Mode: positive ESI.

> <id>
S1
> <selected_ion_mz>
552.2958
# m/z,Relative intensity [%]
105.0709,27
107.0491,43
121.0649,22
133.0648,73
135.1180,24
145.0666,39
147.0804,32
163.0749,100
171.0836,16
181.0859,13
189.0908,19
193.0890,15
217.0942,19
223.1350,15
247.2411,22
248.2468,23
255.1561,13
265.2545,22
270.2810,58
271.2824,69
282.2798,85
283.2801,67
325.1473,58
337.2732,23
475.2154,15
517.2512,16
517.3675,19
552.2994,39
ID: Tentative composition C32H42NO7+. This scan alone may not settle the call. Retention 9.1 min.

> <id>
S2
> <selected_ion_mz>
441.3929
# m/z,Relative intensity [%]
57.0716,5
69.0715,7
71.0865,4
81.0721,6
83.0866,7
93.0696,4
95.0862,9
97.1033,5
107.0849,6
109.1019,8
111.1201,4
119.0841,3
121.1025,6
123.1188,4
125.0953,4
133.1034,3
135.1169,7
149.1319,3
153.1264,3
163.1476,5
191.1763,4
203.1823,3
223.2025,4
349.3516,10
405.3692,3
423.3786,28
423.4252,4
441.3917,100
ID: The ion is C27H53O4+. This scan alone may not settle the call. Retention 9.1 min.

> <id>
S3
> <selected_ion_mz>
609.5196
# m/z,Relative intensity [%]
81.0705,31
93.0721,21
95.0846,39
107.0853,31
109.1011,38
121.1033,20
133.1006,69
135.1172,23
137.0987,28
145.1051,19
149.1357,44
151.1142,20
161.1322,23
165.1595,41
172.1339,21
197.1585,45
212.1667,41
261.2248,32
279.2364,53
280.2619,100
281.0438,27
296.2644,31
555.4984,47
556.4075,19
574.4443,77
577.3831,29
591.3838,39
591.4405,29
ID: Tentative composition C36H69N2O5+. Retention 9.1 min.

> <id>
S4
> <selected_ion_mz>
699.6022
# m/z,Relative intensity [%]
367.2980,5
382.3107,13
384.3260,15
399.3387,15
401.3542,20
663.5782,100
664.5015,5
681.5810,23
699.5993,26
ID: Tentative composition C44H79N2O4+. This ion alone may not settle the call. Retention 9.1 min.

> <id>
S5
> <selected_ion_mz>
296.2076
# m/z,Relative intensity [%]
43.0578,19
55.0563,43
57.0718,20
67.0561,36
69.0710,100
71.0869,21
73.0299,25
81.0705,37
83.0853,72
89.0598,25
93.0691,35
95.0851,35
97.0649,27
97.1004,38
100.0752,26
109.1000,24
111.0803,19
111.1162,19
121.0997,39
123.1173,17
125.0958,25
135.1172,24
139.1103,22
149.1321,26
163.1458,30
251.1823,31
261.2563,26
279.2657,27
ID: By mass alone: 149.1321 C11H17+, 111.1162 C8H15+, 97.1004 C7H13+, 95.0851 C7H11+, 89.0598 C4H9O2+, 83.0853 C6H11+, 81.0705 C6H9+, 69.0710 C5H9+. Often a marker: 89.0598 (polyethylene glycol unit); isomers are possible. No formula scored well. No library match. Retention 9.1 min.

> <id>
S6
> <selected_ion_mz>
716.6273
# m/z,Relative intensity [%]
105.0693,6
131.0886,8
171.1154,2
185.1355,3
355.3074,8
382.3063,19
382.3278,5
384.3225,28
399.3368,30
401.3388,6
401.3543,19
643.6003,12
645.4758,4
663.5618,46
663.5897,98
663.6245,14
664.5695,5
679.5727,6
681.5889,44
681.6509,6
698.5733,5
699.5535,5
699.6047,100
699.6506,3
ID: Neutral losses: NH3 to 699.6047, H2O + NH3 to 681.5889. By mass alone: 105.0693 C8H9+. No formula scored well. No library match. Retention 9.1 min.

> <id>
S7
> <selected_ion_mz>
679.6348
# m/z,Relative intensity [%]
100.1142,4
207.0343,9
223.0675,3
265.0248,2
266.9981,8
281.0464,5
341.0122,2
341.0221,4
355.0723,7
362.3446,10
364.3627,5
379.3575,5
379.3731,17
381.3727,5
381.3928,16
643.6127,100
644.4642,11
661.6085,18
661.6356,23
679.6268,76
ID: Neutral losses: 2 H2O to 643.6127. Formula candidates: C42H83N2O4+ 0.17. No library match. Retention 9.1 min.

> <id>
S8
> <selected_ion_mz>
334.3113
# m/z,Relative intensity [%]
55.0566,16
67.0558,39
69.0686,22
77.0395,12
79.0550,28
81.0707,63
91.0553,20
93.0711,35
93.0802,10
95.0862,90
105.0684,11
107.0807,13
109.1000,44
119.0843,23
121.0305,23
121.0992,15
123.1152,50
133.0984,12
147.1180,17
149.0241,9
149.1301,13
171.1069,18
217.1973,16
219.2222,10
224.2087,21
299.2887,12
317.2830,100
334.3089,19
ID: Tentative composition C22H40NO+. This scan alone may not settle the call. Retention 9.1 min.

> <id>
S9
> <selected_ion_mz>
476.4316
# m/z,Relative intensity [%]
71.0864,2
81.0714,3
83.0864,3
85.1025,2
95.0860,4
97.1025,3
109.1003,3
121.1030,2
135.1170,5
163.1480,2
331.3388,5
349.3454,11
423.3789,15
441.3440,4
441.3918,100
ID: Probably MG 24:0;O, C27H54O5, as [M+NH4]+. Retention 9.1 min.
Peaks: 441.3918 C27H53O4+ (loss of H2O + NH3) | 349.3454 C24H45O+ | 135.1170 C10H15+

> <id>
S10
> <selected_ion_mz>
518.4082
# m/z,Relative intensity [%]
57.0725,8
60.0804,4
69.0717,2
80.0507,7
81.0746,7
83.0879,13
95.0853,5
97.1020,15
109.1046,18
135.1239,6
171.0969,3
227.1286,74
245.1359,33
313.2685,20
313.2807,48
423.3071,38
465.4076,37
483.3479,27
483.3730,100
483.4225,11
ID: Tentative composition C28H56NO7+. This scan alone may not settle the call. Retention 9.1 min.

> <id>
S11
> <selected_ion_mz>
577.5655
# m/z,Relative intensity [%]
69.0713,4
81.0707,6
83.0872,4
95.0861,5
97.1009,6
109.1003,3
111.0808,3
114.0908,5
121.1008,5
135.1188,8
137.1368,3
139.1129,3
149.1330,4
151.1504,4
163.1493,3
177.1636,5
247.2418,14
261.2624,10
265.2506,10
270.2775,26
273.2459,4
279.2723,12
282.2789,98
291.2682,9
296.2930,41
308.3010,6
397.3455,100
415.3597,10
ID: By mass alone: 97.1009 C7H13+, 95.0861 C7H11+, 81.0707 C6H9+. No formula scored well. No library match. Retention 9.1 min.

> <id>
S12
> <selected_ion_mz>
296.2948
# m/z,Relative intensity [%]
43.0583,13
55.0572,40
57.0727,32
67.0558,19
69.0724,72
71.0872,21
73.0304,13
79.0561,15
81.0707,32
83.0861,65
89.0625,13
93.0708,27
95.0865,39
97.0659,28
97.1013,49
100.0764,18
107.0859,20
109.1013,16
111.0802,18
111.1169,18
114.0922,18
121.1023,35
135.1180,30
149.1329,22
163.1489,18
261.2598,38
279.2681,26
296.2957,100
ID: The ion is C19H38NO+. Class: Fatty Acyls. Retention 9.1 min.
Peaks: 296.2957 precursor | 279.2681 C19H35O+ (loss of NH3) | 261.2598 C19H33+ (loss of H2O + NH3) | 149.1329 C11H17+ | 135.1180 C10H15+ | 121.1023 C9H13+ | 114.0922 C6H12NO+ | 111.1169 C8H15+ | 111.0802 C7H11O+ | 109.1013 C8H13+ | 107.0859 C8H11+ | 100.0764 C5H10NO+ | 97.1013 C7H13+ | 97.0659 C6H9O+ | 95.0865 C7H11+ | 93.0708 C7H9+ | 83.0861 C6H11+ | 81.0707 C6H9+

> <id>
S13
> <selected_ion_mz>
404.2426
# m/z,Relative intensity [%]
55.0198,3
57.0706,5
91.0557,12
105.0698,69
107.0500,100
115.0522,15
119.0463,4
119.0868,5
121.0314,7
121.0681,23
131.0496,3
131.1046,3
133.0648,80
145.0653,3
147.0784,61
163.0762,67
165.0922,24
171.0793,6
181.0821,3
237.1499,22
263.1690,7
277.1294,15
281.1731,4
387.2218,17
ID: C23H34NO5+; most likely C23H33NO5 as [M+H]+. No structure assigned. Retention 9.1 min.
Peaks: 277.1294 C15H19NO4+• | 237.1499 C14H21O3+ | 165.0922 C10H13O2+ | 163.0762 C10H11O2+ | 133.0648 C9H9O+ | 107.0500 C7H7O+ | 105.0698 C8H9+ | 57.0706 C4H9+

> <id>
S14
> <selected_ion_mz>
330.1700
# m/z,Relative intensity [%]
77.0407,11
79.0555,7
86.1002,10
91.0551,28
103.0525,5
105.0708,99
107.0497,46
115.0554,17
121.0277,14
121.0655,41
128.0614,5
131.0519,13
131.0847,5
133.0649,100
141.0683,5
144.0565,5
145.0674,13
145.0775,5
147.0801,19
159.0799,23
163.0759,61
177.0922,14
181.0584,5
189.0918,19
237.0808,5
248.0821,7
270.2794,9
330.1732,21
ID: [M+NH4]+ of C19H20O4; a weak lead is c1cc(OCC2CO2)ccc1Cc1ccc(OCC2CO2)cc1 or something close to it. Class: Benzene and substituted derivatives. Retention 9.1 min.
Peaks: 330.1732 precursor | 189.0918 C12H13O2+ | 177.0922 C11H13O2+ | 163.0759 C10H11O2+ | 159.0799 C11H11O+ | 147.0801 C10H11O+ | 133.0649 C9H9O+ | 131.0847 C10H11+ | 121.0655 C8H9O+ | 121.0277 C7H5O2+ | 115.0554 C9H7+ | 107.0497 C7H7O+ | 105.0708 C8H9+ | 91.0551 C7H7+
Ranked candidates for C19H20O4 [M+NH4]+: c1cc(OCC2CO2)ccc1Cc1ccc(OCC2CO2)cc1: 0.30 | c1ccc(OCC2CO2)c(Cc2ccccc2OCC2CO2)c1: 0.12 | c1ccc(OCC2CO2)c(Cc2ccc(OCC3CO3)cc2)c1: 0.07 | not listed: 0.51

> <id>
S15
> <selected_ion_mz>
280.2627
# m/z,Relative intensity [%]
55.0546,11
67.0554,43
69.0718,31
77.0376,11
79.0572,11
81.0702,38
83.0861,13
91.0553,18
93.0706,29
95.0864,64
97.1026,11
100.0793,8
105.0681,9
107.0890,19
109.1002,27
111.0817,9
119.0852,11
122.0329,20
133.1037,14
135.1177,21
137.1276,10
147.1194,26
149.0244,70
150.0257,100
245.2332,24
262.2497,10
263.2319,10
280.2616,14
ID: The ion is C18H34NO+. This scan alone may not settle the call. Much of the strong signal is not assigned to this ion. Retention 9.1 min.

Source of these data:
Source given for the study: unidentified soil organisms
Instrument: TripleTOF 5600
Sample: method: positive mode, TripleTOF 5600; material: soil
Data set: Nitrogen deposition soil samples
Tags: untargeted soil metabolomics
Repository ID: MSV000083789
